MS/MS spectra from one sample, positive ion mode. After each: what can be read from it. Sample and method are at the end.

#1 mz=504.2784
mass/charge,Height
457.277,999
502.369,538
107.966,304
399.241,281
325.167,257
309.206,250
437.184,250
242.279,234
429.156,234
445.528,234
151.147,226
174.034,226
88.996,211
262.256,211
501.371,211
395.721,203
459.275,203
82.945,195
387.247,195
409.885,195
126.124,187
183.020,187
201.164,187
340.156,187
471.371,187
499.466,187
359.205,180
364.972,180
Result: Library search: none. Formula: undetermined. Low-mass fragments fit 151.147 C11H19+. Observed at 10.1 min.

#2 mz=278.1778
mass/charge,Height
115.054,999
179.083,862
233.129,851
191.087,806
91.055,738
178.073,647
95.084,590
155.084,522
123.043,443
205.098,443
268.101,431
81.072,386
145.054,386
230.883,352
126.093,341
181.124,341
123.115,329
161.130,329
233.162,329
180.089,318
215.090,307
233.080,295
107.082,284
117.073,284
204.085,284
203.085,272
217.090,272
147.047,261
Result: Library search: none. Formula: undetermined. Observed at 4.7 min.

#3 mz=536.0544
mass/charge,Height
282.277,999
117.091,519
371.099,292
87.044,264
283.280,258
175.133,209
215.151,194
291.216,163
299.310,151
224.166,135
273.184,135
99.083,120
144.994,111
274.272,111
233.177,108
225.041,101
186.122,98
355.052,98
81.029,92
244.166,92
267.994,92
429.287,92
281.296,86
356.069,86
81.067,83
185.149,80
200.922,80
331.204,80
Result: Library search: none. Formula: undetermined. Low-mass fragments fit 117.091 C6H13O2+, 87.044 C4H7O2+. Observed at 8.6 min.

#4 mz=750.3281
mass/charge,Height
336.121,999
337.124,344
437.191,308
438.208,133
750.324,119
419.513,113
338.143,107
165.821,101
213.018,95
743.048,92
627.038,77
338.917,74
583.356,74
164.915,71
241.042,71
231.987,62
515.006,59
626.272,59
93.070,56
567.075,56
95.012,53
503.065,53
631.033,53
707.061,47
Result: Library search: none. Ranked ion formulas (unconfirmed): C44H48NO10+ 0.14. Low-mass fragments fit 95.012 C5H3O2+, 93.070 C7H9+. Observed at 5.1 min.

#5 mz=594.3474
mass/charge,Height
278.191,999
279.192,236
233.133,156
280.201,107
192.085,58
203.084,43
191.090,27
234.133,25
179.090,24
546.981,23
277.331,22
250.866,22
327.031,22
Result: Tentative composition C26H53NNaO12+. This ion alone may not settle the call. Observed at 4.3 min.
Annotated peaks: 192.085 = C7H14NO5+; 233.133 = C18H17+; 278.191 = C20H24N+

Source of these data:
Organism listed for the study: Homo sapiens
Acquired on: maXis
Preparation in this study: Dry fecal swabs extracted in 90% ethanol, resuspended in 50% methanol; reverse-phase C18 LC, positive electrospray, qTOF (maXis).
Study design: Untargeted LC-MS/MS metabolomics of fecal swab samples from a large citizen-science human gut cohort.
Study: AmericanGut3K dataset
Tags: Fecal
